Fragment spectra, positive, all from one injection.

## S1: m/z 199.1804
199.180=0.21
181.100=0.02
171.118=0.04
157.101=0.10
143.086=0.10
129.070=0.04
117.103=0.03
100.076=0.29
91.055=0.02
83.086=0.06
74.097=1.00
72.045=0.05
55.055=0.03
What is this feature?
[M+H]+ of C11H22N2O; a weak lead is 3-cyclohexyl-1,1-diethylurea, CCN(CC)C(=O)NC1CCCCC1 or something close to it. Class: Organic carbonic acids and derivatives. Confidence 0.50. Observed at 5.7 min.
Possible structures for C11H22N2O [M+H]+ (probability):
  3-cyclohexyl-1,1-diethylurea, CCN(CC)C(=O)NC1CCCCC1: 37%
  not listed: 63%
Fragment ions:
  72.045 C3H6NO+
  74.097 C4H12N+
  83.086 C6H11+
  100.076 C5H10NO+ loss of C6H13N
  199.180 precursor

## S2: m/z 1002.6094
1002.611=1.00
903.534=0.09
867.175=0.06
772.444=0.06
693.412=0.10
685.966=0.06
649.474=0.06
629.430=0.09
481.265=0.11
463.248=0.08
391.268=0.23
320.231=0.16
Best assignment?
[M+Na]+ of C49H85N7O13; a weak lead is CC(C)CCCCCCC1CC(=O)NC(CCC(=O)O)C(=O)NC(CC(C)C)C(=O)NC(CC(C)C)C(=O)NC(C(C)C)C(=O)NC(CC(=O)O)C(=O)NC(CC(C)C)C(=O)NC(C(C)C)C(=O)O1 or something close to it. Class: Peptidomimetics. A better scan would help confirm this. Confidence 0.51. Observed at 6.1 min.
Fragment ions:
  320.231 C16H31N3NaO2+
  693.412 C38H58N2NaO8+
  1002.611 precursor

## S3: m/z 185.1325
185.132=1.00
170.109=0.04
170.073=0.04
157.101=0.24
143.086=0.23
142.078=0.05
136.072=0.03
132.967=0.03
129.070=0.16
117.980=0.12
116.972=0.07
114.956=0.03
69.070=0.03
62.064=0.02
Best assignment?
Tentative composition C14H17+. Confidence 0.81. Observed at 5.7 min.
Fragment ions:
  69.070 C5H9+
  129.070 C10H9+ loss of C4H8
  142.078 C11H10+•
  143.086 C11H11+ loss of C3H6
  157.101 C12H13+ loss of C2H4
  170.109 C13H14+•
  185.132 precursor

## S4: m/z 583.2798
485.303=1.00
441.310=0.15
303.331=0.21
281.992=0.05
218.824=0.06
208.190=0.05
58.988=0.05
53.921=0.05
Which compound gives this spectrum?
Ion C31H45NaO7P+, likely [M+Na]+ of C31H45O7P; structure open. Class: Macrolides and analogues. Confidence 0.71. Observed at 5.9 min.
Possible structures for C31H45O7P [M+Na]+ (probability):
  Oxydifficidin, C=CC=C(C)CCC1CC=CC=C(C)C(OP(=O)(O)O)CCCC=CC=CC=CC(O)C(C)C(=C)CC(=O)O1: 17%
  not listed: 83%
Fragment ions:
  485.303 C31H42NaO3+ loss of H3PO4

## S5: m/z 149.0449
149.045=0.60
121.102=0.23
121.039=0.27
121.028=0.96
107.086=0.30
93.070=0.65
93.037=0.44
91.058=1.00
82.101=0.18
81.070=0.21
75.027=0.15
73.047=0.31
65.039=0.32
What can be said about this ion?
No formula scored well. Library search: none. Observed at 5.7 min.

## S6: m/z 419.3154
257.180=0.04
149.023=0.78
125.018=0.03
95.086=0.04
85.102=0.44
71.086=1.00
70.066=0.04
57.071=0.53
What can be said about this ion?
Ion C26H43O4+, likely [M+H]+ of C26H42O4; structure open. Class: Benzene and substituted derivatives. Confidence 0.98. Observed at 5.8 min.
Possible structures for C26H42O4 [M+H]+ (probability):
  Diisononyl phthalate, CC(C)CCCCCCOC(=O)c1ccccc1C(=O)OCCCCCCC(C)C: 30%
  Bis(3,5,5-trimethylhexyl) phthalate, CC(CCOC(=O)c1ccccc1C(=O)OCCC(C)CC(C)(C)C)CC(C)(C)C: 5%
  bis(2,4-dimethylheptyl) benzene-1,2-dicarboxylate, CCCC(C)CC(C)COC(=O)c1ccccc1C(=O)OCC(C)CC(C)CCC: 3%
  not listed: 62%
Fragment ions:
  57.071 C4H9+
  71.086 C5H11+
  85.102 C6H13+
  149.023 C8H5O3+

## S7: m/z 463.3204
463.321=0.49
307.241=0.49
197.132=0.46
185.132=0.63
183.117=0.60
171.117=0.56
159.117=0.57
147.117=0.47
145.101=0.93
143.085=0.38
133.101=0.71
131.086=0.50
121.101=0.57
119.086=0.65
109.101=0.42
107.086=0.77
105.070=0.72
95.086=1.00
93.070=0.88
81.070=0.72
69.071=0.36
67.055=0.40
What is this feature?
Tentative composition C31H43O3+. Confidence 0.81. Observed at 5.7 min.
Fragment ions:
  67.055 C5H7+
  69.071 C5H9+
  81.070 C6H9+
  93.070 C7H9+
  95.086 C7H11+
  105.070 C8H9+
  107.086 C8H11+
  109.101 C8H13+
  119.086 C9H11+
  121.101 C9H13+
  131.086 C10H11+
  133.101 C10H13+
  143.085 C11H11+
  145.101 C11H13+
  147.117 C11H15+
  159.117 C12H15+
  171.117 C13H15+
  183.117 C14H15+
  185.132 C14H17+
  197.132 C15H17+
  307.241 C23H31+
  463.321 precursor

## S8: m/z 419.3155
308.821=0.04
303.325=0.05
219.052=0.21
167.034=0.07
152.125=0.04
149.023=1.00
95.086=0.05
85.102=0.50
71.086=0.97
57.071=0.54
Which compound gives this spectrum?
Ion C26H43O4+, likely [M+H]+ of C26H42O4; structure open. Class: Benzene and substituted derivatives. Confidence 0.97. Observed at 5.7 min.
Possible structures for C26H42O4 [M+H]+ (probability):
  Diisononyl phthalate, CC(C)CCCCCCOC(=O)c1ccccc1C(=O)OCCCCCCC(C)C: 30%
  Bis(3,5,5-trimethylhexyl) phthalate, CC(CCOC(=O)c1ccccc1C(=O)OCCC(C)CC(C)(C)C)CC(C)(C)C: 5%
  bis(2,4-dimethylheptyl) benzene-1,2-dicarboxylate, CCCC(C)CC(C)COC(=O)c1ccccc1C(=O)OCC(C)CC(C)CCC: 3%
  not listed: 62%
Fragment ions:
  57.071 C4H9+
  71.086 C5H11+
  85.102 C6H13+
  95.086 C7H11+
  149.023 C8H5O3+
  167.034 C8H7O4+

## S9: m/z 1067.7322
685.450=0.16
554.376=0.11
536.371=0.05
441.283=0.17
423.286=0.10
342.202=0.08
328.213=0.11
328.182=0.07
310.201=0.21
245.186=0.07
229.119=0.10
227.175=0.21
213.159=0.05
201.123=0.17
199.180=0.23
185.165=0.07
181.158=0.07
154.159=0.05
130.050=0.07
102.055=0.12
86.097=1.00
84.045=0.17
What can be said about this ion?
[M+NH4]+ of C54H95N7O13; probably Surfactin D, CC(C)CCCCCCCCCCC1CC(=O)NC(CCC(=O)O)C(=O)NC(CC(C)C)C(=O)NC(CC(C)C)C(=O)NC(C(C)C)C(=O)NC(CC(=O)O)C(=O)NC(CC(C)C)C(=O)NC(CC(C)C)C(=O)O1 or a near isomer. Class: Peptidomimetics. Confidence 0.89. Observed at 6.1 min.
Fragment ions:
  84.045 C4H6NO+
  86.097 C5H12N+
  102.055 C4H8NO2+
  130.050 C5H8NO3+
  154.159 C10H20N+
  181.158 C12H21O+
  185.165 C10H21N2O+
  199.180 C11H23N2O+
  201.123 C9H17N2O3+
  227.175 C12H23N2O2+
  229.119 C10H17N2O4+
  245.186 C12H25N2O3+
  310.201 C17H28NO4+
  328.182 C22H22N3+
  342.202 C16H28N3O5+
  441.283 C20H37N6O5+

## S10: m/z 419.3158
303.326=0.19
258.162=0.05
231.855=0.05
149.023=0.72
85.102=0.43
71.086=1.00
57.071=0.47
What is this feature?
Ion C26H43O4+, likely [M+H]+ of C26H42O4; structure open. Class: Benzene and substituted derivatives. Confidence 0.97. Observed at 6.1 min.
Possible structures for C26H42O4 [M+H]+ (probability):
  Diisononyl phthalate, CC(C)CCCCCCOC(=O)c1ccccc1C(=O)OCCCCCCC(C)C: 30%
  Bis(3,5,5-trimethylhexyl) phthalate, CC(CCOC(=O)c1ccccc1C(=O)OCCC(C)CC(C)(C)C)CC(C)(C)C: 5%
  bis(2,4-dimethylheptyl) benzene-1,2-dicarboxylate, CCCC(C)CC(C)COC(=O)c1ccccc1C(=O)OCC(C)CC(C)CCC: 3%
  not listed: 62%
Fragment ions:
  57.071 C4H9+
  71.086 C5H11+
  85.102 C6H13+
  149.023 C8H5O3+

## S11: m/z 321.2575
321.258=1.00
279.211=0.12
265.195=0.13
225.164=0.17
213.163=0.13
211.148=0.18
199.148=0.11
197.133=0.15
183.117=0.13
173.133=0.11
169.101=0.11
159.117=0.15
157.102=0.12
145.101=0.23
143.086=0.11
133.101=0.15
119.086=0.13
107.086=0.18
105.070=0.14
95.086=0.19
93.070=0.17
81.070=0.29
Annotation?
Tentative composition C24H33+. The call may need more than this one scan. Confidence 0.72. Observed at 5.7 min.
Possible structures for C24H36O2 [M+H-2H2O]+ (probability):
  CC12CCC(O)CC1=CC(O)C1C2CCC2(C)C(C3=CCCC3)CCC12: 23%
  CC#CC(C)(O)C1CCC2C3CC=C4CC(O)CCC4(C)C3CCC21C: 5%
  CC12CCC(C3=CCCC3)CC1=CC(O)C1C2CCC2(C)C(O)CCC12: 5%
  not listed: 67%
Fragment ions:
  81.070 C6H9+
  93.070 C7H9+
  95.086 C7H11+
  105.070 C8H9+
  107.086 C8H11+
  119.086 C9H11+
  133.101 C10H13+
  143.086 C11H11+
  145.101 C11H13+
  157.102 C12H13+
  159.117 C12H15+
  169.101 C13H13+
  173.133 C13H17+
  183.117 C14H15+
  197.133 C15H17+
  199.148 C15H19+
  211.148 C16H19+
  213.163 C16H21+
  225.164 C17H21+ loss of C7H12
  265.195 C20H25+ loss of C4H8
  279.211 C21H27+ loss of C3H6
  321.258 precursor

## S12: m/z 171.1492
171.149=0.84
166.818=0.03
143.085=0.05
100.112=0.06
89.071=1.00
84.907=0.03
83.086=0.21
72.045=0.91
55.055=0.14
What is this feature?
Ion C9H19N2O+, likely [M+H]+ of C9H18N2O; structure open. Confidence 0.90. Observed at 6.0 min.
Possible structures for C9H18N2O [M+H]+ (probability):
  3-Cyclohexyl-1,1-dimethylurea, CN(C)C(=O)NC1CCCCC1: 28%
  not listed: 72%
Fragment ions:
  55.055 C4H7+
  72.045 C3H6NO+ loss of C6H13N
  83.086 C6H11+ loss of C3H8N2O
  89.071 C3H9N2O+ loss of C6H10
  100.112 C6H14N+ loss of C3H5NO
  171.149 precursor

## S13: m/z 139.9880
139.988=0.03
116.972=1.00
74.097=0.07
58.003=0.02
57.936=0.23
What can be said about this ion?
Reads as inorganic or metal-containing ion. A better scan would help confirm this. Confidence 0.78. Observed at 5.9 min.

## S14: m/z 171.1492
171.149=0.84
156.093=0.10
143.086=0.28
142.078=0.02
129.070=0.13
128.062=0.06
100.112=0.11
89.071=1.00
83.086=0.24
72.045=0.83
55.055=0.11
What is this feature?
Ion C9H19N2O+, likely [M+H]+ of C9H18N2O; structure open. Confidence 0.89. Observed at 5.7 min.
Possible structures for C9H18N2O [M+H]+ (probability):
  3-Cyclohexyl-1,1-dimethylurea, CN(C)C(=O)NC1CCCCC1: 48%
  not listed: 52%
Fragment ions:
  55.055 C4H7+
  72.045 C3H6NO+ loss of C6H13N
  83.086 C6H11+ loss of C3H8N2O
  89.071 C3H9N2O+ loss of C6H10
  100.112 C6H14N+ loss of C3H5NO
  171.149 precursor

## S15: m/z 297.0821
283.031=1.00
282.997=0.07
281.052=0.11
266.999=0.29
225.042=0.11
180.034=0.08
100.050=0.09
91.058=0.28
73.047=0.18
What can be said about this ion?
Probably not a sample metabolite as such: iron adduct ion, FeC10H25O4S+. Confidence 0.68. Observed at 6.1 min.

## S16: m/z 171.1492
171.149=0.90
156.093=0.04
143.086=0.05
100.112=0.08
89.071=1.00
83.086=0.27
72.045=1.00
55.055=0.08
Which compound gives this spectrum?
Ion C9H19N2O+, likely [M+H]+ of C9H18N2O; structure open. Confidence 0.90. Observed at 5.8 min.
Possible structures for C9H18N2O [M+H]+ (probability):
  3-Cyclohexyl-1,1-dimethylurea, CN(C)C(=O)NC1CCCCC1: 28%
  not listed: 72%
Fragment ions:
  55.055 C4H7+
  72.045 C3H6NO+ loss of C6H13N
  83.086 C6H11+ loss of C3H8N2O
  89.071 C3H9N2O+ loss of C6H10
  100.112 C6H14N+ loss of C3H5NO
  171.149 precursor

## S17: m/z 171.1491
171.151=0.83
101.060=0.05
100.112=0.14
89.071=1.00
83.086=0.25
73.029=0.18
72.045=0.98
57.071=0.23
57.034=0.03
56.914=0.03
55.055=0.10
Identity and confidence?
Tentative formulas, best first: C9H19N2O+ (82% of fragment height). The first would be C9H18N2O as [M+H]+. Assuming C9H19N2O+: peaks explained: 100.112 C6H14N+, 89.071 C3H9N2O+, 83.086 C6H11+, 72.045 C3H6NO+, 57.071 C4H9+, 55.055 C4H7+. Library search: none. Observed at 6.2 min.

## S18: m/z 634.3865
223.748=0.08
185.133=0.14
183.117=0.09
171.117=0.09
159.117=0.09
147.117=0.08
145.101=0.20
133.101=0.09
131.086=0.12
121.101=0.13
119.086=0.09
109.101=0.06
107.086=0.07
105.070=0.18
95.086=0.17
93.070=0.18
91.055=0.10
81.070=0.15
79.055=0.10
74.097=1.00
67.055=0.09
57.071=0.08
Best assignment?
Tentative formulas, best first: C35H57NO7P+ (88% of fragment height). The first would be C35H56NO7P as [M+H]+. Assuming C35H57NO7P+: peaks explained: 185.133 C14H17+, 183.117 C14H15+, 171.117 C13H15+, 159.117 C12H15+, 147.117 C11H15+, 145.101 C11H13+, 133.101 C10H13+, 131.086 C10H11+, 121.101 C9H13+, 119.086 C9H11+, 109.101 C8H13+, 107.086 C8H11+, 105.070 C8H9+, 95.086 C7H11+, 93.070 C7H9+, 91.055 C7H7+, 81.070 C6H9+, 79.055 C6H7+, 74.097 C4H12N+, 67.055 C5H7+, 57.071 C4H9+. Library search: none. Observed at 5.7 min.

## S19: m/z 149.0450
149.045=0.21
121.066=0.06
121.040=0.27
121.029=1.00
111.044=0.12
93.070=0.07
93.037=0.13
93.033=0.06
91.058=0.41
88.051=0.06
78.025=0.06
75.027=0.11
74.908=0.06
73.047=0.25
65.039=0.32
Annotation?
Fragments with one fitting formula: 111.044 C6H7O2+, 93.033 C6H5O+. No formula scored well. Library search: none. Observed at 5.9 min.

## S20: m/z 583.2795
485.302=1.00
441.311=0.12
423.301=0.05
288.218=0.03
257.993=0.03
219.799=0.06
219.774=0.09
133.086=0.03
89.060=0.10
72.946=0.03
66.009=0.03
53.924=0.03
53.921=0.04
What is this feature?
Tentative composition C31H45NaO7P+. Class: Macrolides and analogues. Confidence 0.71. Observed at 5.9 min.
Possible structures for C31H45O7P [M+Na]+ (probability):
  Oxydifficidin, C=CC=C(C)CCC1CC=CC=C(C)C(OP(=O)(O)O)CCCC=CC=CC=CC(O)C(C)C(=C)CC(=O)O1: 17%
  not listed: 83%
Fragment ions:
  485.302 C31H42NaO3+ loss of H3PO4

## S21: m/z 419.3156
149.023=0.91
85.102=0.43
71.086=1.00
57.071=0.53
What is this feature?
Ion C26H43O4+, likely [M+H]+ of C26H42O4; structure open. Class: Benzene and substituted derivatives. Confidence 0.99. Observed at 6.0 min.
Possible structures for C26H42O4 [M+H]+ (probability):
  Diisononyl phthalate, CC(C)CCCCCCOC(=O)c1ccccc1C(=O)OCCCCCCC(C)C: 30%
  Bis(3,5,5-trimethylhexyl) phthalate, CC(CCOC(=O)c1ccccc1C(=O)OCCC(C)CC(C)(C)C)CC(C)(C)C: 5%
  bis(2,4-dimethylheptyl) benzene-1,2-dicarboxylate, CCCC(C)CC(C)COC(=O)c1ccccc1C(=O)OCC(C)CC(C)CCC: 3%
  not listed: 62%
Fragment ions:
  57.071 C4H9+
  71.086 C5H11+
  85.102 C6H13+
  149.023 C8H5O3+

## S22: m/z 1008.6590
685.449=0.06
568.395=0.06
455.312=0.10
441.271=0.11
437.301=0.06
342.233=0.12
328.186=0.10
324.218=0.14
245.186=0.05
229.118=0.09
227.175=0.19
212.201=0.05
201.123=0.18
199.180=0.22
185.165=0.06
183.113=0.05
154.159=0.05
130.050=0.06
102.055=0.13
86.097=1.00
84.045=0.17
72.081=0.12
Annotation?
Ion C51H90N7O13+, likely [M+H]+ of C51H89N7O13; structure open. Class: Peptidomimetics. Confidence 0.99. Observed at 6.2 min.
Possible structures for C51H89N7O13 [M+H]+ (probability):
  Surfactin A, CC(C)CCCCCCCC1CC(=O)NC(CCC(=O)O)C(=O)NC(CC(C)C)C(=O)NC(CC(C)C)C(=O)NC(C(C)C)C(=O)NC(CC(=O)O)C(=O)NC(CC(C)C)C(=O)NC(CC(C)C)C(=O)O1: 30%
  CCC(C)CCCCCCC1CC(=O)NC(CCC(=O)O)C(=O)NC(CC(C)C)C(=O)NC(CC(C)C)C(=O)NC(C(C)C)C(=O)NC(CC(=O)O)C(=O)NC(CC(C)C)C(=O)NC(C(C)CC)C(=O)O1: 16%
  CCC(C)CCCCCCC1CC(=O)NC(CCC(=O)O)C(=O)NC(CC(C)C)C(=O)NC(CC(C)C)C(=O)NC(C(C)C)C(=O)NC(CC(=O)O)C(=O)NC(CC(C)C)C(=O)NC(CC(C)C)C(=O)O1: 16%
  CCC(C)C1NC(=O)C(CC(C)C)NC(=O)C(CC(=O)O)NC(=O)C(C(C)C)NC(=O)C(CC(C)C)NC(=O)C(CC(C)C)NC(=O)C(CCC(=O)O)NC(=O)CC(CCCCCCCC(C)C)OC1=O: 13%
  not listed: 25%
Fragment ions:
  72.081 C4H10N+
  84.045 C4H6NO+
  86.097 C5H12N+
  102.055 C4H8NO2+
  130.050 C5H8NO3+
  154.159 C10H20N+
  183.113 C9H15N2O2+
  185.165 C10H21N2O+
  199.180 C11H23N2O+
  201.123 C9H17N2O3+
  212.201 C13H26NO+
  227.175 C12H23N2O2+
  229.118 C10H17N2O4+
  245.186 C12H25N2O3+
  328.186 C15H26N3O5+
  437.301 C24H41N2O5+
  455.312 C24H43N2O6+

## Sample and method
The study covers: Botrytis cinerea, Bacillus subtilis
MS platform: Q Exactive HF
Method: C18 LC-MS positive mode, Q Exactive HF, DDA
Dataset: Botrytis-Bacillus - Interaction
Accession: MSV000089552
